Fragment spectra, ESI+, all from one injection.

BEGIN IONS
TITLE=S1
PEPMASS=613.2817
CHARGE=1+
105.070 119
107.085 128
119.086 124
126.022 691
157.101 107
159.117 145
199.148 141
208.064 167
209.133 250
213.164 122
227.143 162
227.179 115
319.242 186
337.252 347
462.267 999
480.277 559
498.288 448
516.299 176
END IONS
Composition C26H49N2O10S2+; not identified further. RT = 7.1 min.
Annotated peaks: m/z 105.070 C8H9+; m/z 107.085 C8H11+; m/z 119.086 C9H11+; m/z 126.022 C2H8NO3S+; m/z 157.101 C12H13+; m/z 159.117 C12H15+; m/z 199.148 C15H19+; m/z 208.064 C7H14NO4S+; m/z 213.164 C16H21+; m/z 227.143 C16H19O+; m/z 227.179 C17H23+; m/z 516.299 C26H46NO7S+

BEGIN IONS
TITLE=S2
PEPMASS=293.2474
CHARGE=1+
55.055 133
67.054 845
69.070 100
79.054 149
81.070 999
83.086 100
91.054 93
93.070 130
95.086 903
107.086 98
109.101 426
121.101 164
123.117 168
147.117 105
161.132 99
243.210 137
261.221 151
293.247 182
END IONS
A weak lead: FA 18:3 methyl ester, C19H32O2, [M+H]+. RT = 7.1 min.
Annotated peaks: m/z 55.055 C4H7+; m/z 67.054 C5H7+; m/z 69.070 C5H9+; m/z 79.054 C6H7+; m/z 81.070 C6H9+; m/z 83.086 C6H11+; m/z 91.054 C7H7+; m/z 93.070 C7H9+; m/z 95.086 C7H11+; m/z 107.086 C8H11+; m/z 109.101 C8H13+; m/z 121.101 C9H13+; m/z 123.117 C9H15+; m/z 147.117 C11H15+; m/z 161.132 C12H17+; m/z 243.210 C18H27+; m/z 261.221 C18H29O+; m/z 293.247 C19H33O2+ precursor

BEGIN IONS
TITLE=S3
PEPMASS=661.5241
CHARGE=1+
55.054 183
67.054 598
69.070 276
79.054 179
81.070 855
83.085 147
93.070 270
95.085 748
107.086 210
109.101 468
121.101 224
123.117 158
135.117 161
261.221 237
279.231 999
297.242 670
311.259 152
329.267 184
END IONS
Formula candidates: C37H73O9+ (100% of fragment height). The first would be C37H72O9 as [M+H]+. Under C37H73O9+: assigned ions: 329.267 C19H37O4+, 311.259 C19H35O3+, 297.242 C18H33O3+, 279.231 C18H31O2+, 261.221 C18H29O+, 135.117 C10H15+, 123.117 C9H15+, 121.101 C9H13+, 109.101 C8H13+, 107.086 C8H11+, 95.085 C7H11+, 93.070 C7H9+, 83.085 C6H11+, 81.070 C6H9+, 79.054 C6H7+, 69.070 C5H9+, 67.054 C5H7+, 55.054 C4H7+. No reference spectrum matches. RT = 7.1 min

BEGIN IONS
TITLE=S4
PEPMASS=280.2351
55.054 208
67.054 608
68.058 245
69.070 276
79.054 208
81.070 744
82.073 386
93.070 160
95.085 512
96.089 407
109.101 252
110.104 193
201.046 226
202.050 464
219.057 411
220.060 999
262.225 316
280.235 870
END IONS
Composition C18H31O2+; not identified further. What was isolated is the M+1 isotope of that ion. RT = 7.2 min

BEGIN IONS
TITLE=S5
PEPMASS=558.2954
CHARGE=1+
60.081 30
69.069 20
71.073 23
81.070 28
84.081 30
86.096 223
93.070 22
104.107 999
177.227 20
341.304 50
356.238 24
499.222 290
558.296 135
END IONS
A weak lead: LPC 18:2, C26H50NO7P, [M+K]+. RT = 7.2 min.
Annotated peaks: m/z 86.096 C5H12N+; m/z 104.107 C5H14NO+; m/z 341.304 C21H41O3+; m/z 499.222 C23H41KO7P+; m/z 558.296 C26H50KNO7P+ precursor

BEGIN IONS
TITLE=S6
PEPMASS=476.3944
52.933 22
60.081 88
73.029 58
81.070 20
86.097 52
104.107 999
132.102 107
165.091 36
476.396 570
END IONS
Fragments with one fitting formula: 132.102 C6H14NO2+, 104.107 C5H14NO+, 86.097 C5H12N+, 73.029 C3H5O2+, 60.081 C3H10N+. Often a marker: 104.107 (choline); isomers are possible. Formula candidates: C26H54NO6+ (85% of fragment height). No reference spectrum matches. RT = 7.2 min

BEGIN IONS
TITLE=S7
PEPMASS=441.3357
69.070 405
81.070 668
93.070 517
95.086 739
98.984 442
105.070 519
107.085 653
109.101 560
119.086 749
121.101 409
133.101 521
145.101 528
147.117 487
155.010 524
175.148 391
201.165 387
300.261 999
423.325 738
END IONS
Losses from the precursor: H2O to 423.325. Fragments with one fitting formula: 147.117 C11H15+, 145.101 C11H13+, 133.101 C10H13+, 121.101 C9H13+, 119.086 C9H11+, 109.101 C8H13+, 107.085 C8H11+, 105.070 C8H9+, 95.086 C7H11+, 93.070 C7H9+, 81.070 C6H9+, 69.070 C5H9+. Formula: undetermined. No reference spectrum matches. RT = 7.3 min

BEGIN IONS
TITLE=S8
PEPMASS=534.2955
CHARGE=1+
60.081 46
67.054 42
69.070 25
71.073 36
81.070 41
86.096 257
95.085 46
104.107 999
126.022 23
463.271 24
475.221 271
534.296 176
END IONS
Probably LPC 16:0, C24H50NO7P, as [M+K]+. RT = 7.4 min.
Annotated peaks: m/z 60.081 C3H10N+; m/z 67.054 C5H7+; m/z 81.070 C6H9+; m/z 86.096 C5H12N+; m/z 95.085 C7H11+; m/z 104.107 C5H14NO+; m/z 475.221 C21H41KO7P+; m/z 534.296 C24H50KNO7P+ precursor

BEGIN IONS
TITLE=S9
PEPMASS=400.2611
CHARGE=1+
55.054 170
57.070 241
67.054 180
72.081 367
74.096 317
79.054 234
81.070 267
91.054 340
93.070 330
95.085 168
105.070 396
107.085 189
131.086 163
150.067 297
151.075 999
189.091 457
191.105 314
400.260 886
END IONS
Formula candidates: C21H39NO4P+ (95% of fragment height). Under C21H39NO4P+: main product ions: 131.086 C10H11+, 107.085 C8H11+, 105.070 C8H9+, 95.085 C7H11+, 93.070 C7H9+, 91.054 C7H7+, 81.070 C6H9+, 79.054 C6H7+, 74.096 C4H12N+, 72.081 C4H10N+, 67.054 C5H7+, 57.070 C4H9+, 55.054 C4H7+. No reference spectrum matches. RT = 7.6 min

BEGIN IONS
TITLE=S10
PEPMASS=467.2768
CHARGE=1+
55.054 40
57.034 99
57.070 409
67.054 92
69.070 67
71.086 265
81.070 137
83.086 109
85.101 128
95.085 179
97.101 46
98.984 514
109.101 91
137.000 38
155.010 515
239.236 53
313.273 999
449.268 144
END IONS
Best ion formula, uncertain: C22H44O8P+. RT = 7.6 min.
Annotated peaks: m/z 55.054 C4H7+; m/z 57.034 C3H5O+; m/z 57.070 C4H9+; m/z 67.054 C5H7+; m/z 69.070 C5H9+; m/z 71.086 C5H11+; m/z 81.070 C6H9+; m/z 83.086 C6H11+; m/z 85.101 C6H13+; m/z 95.085 C7H11+; m/z 97.101 C7H13+; m/z 98.984 H4O4P+; m/z 109.101 C8H13+; m/z 155.010 C3H8O5P+; m/z 239.236 C16H31O+; m/z 313.273 C19H37O3+; m/z 449.268 C22H42O7P+

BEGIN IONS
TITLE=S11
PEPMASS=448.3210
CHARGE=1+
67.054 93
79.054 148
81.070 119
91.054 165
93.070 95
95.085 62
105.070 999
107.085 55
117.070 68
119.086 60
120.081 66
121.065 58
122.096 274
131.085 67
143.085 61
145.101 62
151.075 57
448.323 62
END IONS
Ion C30H42NO2+, likely [M+H]+ of C30H41NO2; structure open. Class: Fatty Acyls. RT = 7.6 min.
Annotated peaks: m/z 67.054 C5H7+; m/z 79.054 C6H7+; m/z 81.070 C6H9+; m/z 91.054 C7H7+; m/z 93.070 C7H9+; m/z 95.085 C7H11+; m/z 105.070 C8H9+; m/z 107.085 C8H11+; m/z 117.070 C9H9+; m/z 119.086 C9H11+; m/z 120.081 C8H10N+; m/z 121.065 C8H9O+; m/z 122.096 C8H12N+; m/z 131.085 C10H11+; m/z 143.085 C11H11+; m/z 145.101 C11H13+; m/z 151.075 C9H11O2+; m/z 448.323 C30H42NO2+ precursor

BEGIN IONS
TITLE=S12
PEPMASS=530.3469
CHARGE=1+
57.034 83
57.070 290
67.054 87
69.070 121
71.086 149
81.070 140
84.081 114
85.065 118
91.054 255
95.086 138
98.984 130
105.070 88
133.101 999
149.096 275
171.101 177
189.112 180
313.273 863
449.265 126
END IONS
Ion C31H48NO6+, likely [M+NH4]+ of C31H44O6; structure open. RT = 7.6 min.
Annotated peaks: m/z 57.034 C3H5O+; m/z 57.070 C4H9+; m/z 67.054 C5H7+; m/z 69.070 C5H9+; m/z 71.086 C5H11+; m/z 81.070 C6H9+; m/z 85.065 C5H9O+; m/z 91.054 C7H7+; m/z 95.086 C7H11+; m/z 105.070 C8H9+; m/z 133.101 C10H13+; m/z 149.096 C10H13O+; m/z 171.101 C9H15O3+; m/z 189.112 C9H17O4+; m/z 313.273 C19H37O3+

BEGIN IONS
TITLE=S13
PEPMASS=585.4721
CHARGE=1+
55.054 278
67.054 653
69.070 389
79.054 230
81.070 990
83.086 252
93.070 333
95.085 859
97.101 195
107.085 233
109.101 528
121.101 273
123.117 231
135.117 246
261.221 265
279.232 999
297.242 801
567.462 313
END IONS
Best ion formula, uncertain: C34H65O7+. RT = 7.7 min.
Annotated peaks: m/z 55.054 C4H7+; m/z 67.054 C5H7+; m/z 69.070 C5H9+; m/z 79.054 C6H7+; m/z 81.070 C6H9+; m/z 83.086 C6H11+; m/z 93.070 C7H9+; m/z 95.085 C7H11+; m/z 97.101 C7H13+; m/z 107.085 C8H11+; m/z 109.101 C8H13+; m/z 121.101 C9H13+; m/z 123.117 C9H15+; m/z 135.117 C10H15+; m/z 261.221 C18H29O+; m/z 279.232 C18H31O2+; m/z 297.242 C18H33O3+; m/z 567.462 C34H63O6+

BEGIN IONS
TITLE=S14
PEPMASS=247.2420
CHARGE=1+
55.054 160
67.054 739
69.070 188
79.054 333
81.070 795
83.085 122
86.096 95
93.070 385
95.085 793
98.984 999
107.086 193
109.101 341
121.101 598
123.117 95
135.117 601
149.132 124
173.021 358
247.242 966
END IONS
Composition C18H31+; not identified further. RT = 7.7 min.
Annotated peaks: m/z 55.054 C4H7+; m/z 67.054 C5H7+; m/z 69.070 C5H9+; m/z 79.054 C6H7+; m/z 81.070 C6H9+; m/z 83.085 C6H11+; m/z 93.070 C7H9+; m/z 95.085 C7H11+; m/z 107.086 C8H11+; m/z 109.101 C8H13+; m/z 121.101 C9H13+; m/z 123.117 C9H15+; m/z 135.117 C10H15+; m/z 149.132 C11H17+; m/z 247.242 C18H31+ precursor

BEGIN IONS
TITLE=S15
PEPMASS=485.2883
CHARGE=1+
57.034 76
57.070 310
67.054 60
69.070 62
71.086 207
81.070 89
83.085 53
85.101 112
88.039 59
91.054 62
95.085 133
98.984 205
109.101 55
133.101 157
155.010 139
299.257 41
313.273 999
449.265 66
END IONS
A weak lead: LPG 16:0, C22H45O9P, [M+H]+. RT = 7.7 min.
Annotated peaks: m/z 57.034 C3H5O+; m/z 57.070 C4H9+; m/z 67.054 C5H7+; m/z 69.070 C5H9+; m/z 71.086 C5H11+; m/z 81.070 C6H9+; m/z 83.085 C6H11+; m/z 85.101 C6H13+; m/z 91.054 C7H7+; m/z 95.085 C7H11+; m/z 98.984 H4O4P+; m/z 109.101 C8H13+; m/z 133.101 C10H13+; m/z 155.010 C3H8O5P+; m/z 299.257 C18H35O3+; m/z 313.273 C19H37O3+; m/z 449.265 C22H42O7P+

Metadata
Organism or sample type: Mus musculus
Instrument: Q Exactive
Material: feces
Strain: C57BL/6J
Method: Q Exactive
Data set: Hyperglycemic Gut Antibiotic Resilience
Keywords: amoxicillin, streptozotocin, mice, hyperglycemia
